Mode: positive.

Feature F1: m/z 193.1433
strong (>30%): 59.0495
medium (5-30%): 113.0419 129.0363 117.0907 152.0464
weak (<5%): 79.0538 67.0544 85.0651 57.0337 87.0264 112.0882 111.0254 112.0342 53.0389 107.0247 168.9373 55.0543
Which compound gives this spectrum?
Low-mass fragments fit 117.0907 C6H13O2+, 59.0495 C3H7O+. No confident formula. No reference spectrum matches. Retention time: 6.0 min.

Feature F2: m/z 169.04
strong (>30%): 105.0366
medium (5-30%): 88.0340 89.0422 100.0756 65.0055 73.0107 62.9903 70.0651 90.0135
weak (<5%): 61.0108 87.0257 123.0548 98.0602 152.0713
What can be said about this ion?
No confident formula. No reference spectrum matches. Retention time: 6.0 min.

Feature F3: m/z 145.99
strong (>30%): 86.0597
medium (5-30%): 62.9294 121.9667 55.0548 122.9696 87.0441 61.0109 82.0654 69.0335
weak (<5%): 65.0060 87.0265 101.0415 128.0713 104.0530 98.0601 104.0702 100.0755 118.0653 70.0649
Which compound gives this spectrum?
Reads as inorganic or metal-containing ion. This scan alone may not settle the call. Retention time: 6.0 min.

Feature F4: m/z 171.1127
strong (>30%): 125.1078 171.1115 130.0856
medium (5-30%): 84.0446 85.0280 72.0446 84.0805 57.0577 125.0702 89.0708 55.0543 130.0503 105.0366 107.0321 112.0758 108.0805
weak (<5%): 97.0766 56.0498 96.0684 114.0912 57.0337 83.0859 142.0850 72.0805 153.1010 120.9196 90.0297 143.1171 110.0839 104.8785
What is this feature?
Low-mass fragments fit 112.0758 C6H10NO+, 108.0805 C7H10N+, 89.0708 C3H9N2O+, 85.0280 C4H5O2+, 84.0805 C5H10N+, 84.0446 C4H6NO+, 72.0446 C3H6NO+, 55.0543 C4H7+. Possible markers: 84.0446 (glutamate or glutamine fragment). No confident formula. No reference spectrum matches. Retention time: 6.1 min.

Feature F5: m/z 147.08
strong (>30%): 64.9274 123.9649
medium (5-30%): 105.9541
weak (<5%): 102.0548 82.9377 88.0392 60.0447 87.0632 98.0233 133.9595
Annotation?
Reads as inorganic or metal-containing ion. Retention time: 6.0 min.

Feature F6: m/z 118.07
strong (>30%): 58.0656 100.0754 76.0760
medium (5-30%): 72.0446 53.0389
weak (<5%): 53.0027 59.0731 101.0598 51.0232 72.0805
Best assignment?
Low-mass fragments fit 58.0656 C3H8N+. No confident formula. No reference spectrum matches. Retention time: 6.0 min.

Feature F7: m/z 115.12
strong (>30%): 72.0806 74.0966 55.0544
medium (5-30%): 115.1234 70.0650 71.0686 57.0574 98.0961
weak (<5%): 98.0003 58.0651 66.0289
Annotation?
No confident formula. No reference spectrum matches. Retention time: 6.0 min.

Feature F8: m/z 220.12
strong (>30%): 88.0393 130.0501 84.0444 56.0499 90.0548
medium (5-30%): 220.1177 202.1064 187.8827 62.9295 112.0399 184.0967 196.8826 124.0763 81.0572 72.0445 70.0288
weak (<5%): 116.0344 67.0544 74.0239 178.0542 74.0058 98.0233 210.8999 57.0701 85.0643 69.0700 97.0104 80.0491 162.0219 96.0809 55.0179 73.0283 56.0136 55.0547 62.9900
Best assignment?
Low-mass fragments fit 130.0501 C5H8NO3+, 84.0444 C4H6NO+, 72.0445 C3H6NO+, 70.0288 C3H4NO+, 56.0499 C3H6N+. Possible markers: 84.0444 (glutamate or glutamine fragment). No confident formula. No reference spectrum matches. Retention time: 6.0 min.

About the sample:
Species: Homo sapiens
Instrument: Q Exactive
Extract: chloroform/methanol/water (1:3:1)
Clinical group: resistant hypertension patients
Smoking: ExSmoker
Material: urine
Method: pHILIC, Q Exactive, positive mode MS/MS
Dataset: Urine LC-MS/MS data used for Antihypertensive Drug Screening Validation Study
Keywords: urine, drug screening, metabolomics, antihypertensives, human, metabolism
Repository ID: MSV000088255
